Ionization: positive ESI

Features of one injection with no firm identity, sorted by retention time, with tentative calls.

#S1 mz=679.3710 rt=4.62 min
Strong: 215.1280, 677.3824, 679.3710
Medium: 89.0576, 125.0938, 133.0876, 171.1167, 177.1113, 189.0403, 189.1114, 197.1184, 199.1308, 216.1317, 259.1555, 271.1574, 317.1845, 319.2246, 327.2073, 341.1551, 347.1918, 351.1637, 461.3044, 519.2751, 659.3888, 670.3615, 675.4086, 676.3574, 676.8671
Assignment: Low-mass fragments fit 171.1167 C13H15+. No confident formula. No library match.

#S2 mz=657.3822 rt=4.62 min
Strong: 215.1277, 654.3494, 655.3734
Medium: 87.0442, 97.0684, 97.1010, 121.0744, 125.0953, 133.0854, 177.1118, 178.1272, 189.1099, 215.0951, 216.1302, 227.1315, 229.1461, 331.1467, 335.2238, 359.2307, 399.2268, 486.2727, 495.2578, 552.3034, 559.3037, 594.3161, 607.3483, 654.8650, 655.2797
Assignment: Low-mass fragments fit 133.0854 C6H13O3+, 97.1010 C7H13+, 87.0442 C4H7O2+. Commonly read as 133.0854 (polyethylene glycol unit), though other structures fit. No confident formula. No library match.

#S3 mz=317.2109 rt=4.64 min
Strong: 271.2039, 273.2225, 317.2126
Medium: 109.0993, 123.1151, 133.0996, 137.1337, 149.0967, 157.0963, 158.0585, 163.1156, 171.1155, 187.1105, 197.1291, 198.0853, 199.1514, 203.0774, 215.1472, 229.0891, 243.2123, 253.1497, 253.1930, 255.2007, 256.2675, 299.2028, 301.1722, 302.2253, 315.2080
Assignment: Precursor loses CH2O2 to 271.2039, CH2O2 + H2O to 253.1930. Low-mass fragments fit 171.1155 C13H15+. No confident formula. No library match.

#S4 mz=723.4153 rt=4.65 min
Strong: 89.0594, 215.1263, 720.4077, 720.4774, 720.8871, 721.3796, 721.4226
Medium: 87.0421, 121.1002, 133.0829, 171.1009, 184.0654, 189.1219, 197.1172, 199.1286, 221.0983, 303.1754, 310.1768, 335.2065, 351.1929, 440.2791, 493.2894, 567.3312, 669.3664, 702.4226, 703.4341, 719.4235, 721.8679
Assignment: Tentative composition C35H63O15+.

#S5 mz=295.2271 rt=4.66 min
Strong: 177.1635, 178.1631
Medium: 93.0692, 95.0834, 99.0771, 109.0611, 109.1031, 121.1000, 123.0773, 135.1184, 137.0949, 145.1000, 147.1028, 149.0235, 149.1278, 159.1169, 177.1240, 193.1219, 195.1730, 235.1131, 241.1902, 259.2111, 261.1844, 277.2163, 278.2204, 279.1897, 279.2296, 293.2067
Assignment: Precursor loses H2O to 277.2163. Ion formula C18H31O3+; adduct and structure open.

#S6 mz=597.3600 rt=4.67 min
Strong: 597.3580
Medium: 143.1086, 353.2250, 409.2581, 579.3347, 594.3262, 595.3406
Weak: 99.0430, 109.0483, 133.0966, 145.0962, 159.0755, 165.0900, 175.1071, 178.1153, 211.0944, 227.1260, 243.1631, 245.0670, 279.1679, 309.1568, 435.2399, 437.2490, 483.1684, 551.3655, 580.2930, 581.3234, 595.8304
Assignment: Low-mass fragments fit 159.0755 C6H11N2O3+, 145.0962 C6H13N2O2+, 133.0966 C5H13N2O2+, 109.0483 C3H9O4+. No confident formula. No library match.

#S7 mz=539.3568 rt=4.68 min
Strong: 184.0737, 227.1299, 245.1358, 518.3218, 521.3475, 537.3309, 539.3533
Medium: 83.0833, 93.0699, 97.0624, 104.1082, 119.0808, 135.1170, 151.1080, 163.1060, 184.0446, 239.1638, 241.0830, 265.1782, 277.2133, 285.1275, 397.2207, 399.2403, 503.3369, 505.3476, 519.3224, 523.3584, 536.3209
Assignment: Low-mass fragments fit 119.0808 C4H11N2O2+, 93.0699 C7H9+. No confident formula. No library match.

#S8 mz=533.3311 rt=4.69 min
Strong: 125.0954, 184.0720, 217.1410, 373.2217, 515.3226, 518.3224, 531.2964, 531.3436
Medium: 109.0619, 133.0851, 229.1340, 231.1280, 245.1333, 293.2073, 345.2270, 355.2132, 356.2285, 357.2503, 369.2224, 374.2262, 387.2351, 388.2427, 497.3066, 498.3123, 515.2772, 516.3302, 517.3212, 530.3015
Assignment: Precursor loses 2 H2O to 497.3066. Low-mass fragments fit 133.0851 C6H13O3+, 125.0954 C8H13O+. No confident formula. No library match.

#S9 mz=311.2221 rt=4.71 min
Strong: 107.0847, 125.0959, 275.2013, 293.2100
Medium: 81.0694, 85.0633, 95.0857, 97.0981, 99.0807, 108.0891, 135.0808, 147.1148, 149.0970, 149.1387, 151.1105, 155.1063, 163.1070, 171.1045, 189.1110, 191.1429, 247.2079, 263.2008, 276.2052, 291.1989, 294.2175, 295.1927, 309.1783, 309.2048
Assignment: Precursor loses H2O to 293.2100. Tentative composition C18H31O4+.

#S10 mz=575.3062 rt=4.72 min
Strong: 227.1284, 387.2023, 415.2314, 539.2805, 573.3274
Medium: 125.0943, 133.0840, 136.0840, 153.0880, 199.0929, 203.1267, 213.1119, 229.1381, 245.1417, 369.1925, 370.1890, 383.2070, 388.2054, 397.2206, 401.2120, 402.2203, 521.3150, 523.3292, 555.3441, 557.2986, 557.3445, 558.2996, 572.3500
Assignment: Tentative composition C28H47O12+. This scan alone may not settle the call.

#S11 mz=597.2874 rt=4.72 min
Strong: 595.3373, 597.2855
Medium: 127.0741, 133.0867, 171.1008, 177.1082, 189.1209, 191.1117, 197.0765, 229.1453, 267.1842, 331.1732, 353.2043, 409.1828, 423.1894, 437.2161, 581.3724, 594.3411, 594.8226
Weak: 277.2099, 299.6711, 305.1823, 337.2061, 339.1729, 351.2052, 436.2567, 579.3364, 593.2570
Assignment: Tentative composition C28H46NaO12+. This scan alone may not settle the call.

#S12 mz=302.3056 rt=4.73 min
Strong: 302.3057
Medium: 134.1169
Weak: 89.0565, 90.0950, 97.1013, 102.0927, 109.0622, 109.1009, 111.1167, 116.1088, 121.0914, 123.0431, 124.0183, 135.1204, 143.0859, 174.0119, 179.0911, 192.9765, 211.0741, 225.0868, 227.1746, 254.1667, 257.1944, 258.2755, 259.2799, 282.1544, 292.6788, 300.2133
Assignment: Tentative composition C18H40NO2+.

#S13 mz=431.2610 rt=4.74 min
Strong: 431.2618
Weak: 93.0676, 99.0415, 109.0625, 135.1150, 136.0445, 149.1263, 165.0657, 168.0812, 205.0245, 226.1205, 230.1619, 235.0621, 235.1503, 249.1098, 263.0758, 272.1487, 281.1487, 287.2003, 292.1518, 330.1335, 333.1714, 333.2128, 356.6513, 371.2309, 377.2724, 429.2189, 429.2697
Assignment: Tentative composition C20H40NaO8+. Another ion of the same compound would help confirm this.

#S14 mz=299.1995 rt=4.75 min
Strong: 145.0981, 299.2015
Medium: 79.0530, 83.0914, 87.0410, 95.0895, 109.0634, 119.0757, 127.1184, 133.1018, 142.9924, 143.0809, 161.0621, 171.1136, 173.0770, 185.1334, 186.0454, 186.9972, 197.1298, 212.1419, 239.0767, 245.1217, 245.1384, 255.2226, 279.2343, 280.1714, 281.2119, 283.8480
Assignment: No confident formula. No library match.

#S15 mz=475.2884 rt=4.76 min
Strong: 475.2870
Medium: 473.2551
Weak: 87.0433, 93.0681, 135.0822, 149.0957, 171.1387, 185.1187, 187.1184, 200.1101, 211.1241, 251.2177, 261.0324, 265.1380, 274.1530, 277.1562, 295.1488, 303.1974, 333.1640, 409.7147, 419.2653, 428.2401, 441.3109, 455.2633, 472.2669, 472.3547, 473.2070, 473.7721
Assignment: Tentative composition C22H44NaO9+. Another ion of the same compound would help confirm this.

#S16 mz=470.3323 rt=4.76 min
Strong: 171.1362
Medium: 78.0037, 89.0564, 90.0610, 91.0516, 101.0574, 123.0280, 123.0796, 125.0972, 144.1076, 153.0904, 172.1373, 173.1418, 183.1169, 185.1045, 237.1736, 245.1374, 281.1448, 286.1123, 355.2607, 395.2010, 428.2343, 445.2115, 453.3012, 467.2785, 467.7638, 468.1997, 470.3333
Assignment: C22H48NO9+; most likely C22H44O9 as [M+NH4]+. No structure assigned. Class: Fatty Acyls. This scan alone may not settle the call.
Ranked candidates for C22H44O9 [M+NH4]+: 0.44 CCCCCCCC(=O)OCCOCCOCCOCCOCCOCCOCCO | 0.22 CCCCC(CC)C(=O)OCCOCCOCCOCCOCCOCCOCCO | 0.34 not listed

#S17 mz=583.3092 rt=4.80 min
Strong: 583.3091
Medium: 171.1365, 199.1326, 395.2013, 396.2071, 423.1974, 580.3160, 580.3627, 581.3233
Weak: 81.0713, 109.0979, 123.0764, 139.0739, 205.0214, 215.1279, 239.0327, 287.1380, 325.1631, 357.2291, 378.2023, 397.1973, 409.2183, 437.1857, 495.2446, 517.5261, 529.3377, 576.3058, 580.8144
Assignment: Ion formula C28H48NaO11+; adduct and structure open. Another ion of the same compound would help confirm this.

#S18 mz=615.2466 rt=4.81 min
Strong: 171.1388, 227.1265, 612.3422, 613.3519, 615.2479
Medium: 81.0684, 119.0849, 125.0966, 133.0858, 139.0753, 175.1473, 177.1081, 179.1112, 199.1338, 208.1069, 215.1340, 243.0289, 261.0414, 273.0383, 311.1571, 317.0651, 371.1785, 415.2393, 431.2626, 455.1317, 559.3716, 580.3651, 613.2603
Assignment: Low-mass fragments fit 139.0753 C8H11O2+, 133.0858 C6H13O3+, 119.0849 C9H11+. Commonly read as 133.0858 (polyethylene glycol unit), though other structures fit. No confident formula. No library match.

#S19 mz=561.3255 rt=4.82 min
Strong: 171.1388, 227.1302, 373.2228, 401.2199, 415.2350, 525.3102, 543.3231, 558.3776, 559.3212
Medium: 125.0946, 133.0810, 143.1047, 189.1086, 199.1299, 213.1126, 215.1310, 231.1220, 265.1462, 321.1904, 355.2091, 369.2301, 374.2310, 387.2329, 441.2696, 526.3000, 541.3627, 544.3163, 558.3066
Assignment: No confident formula. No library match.
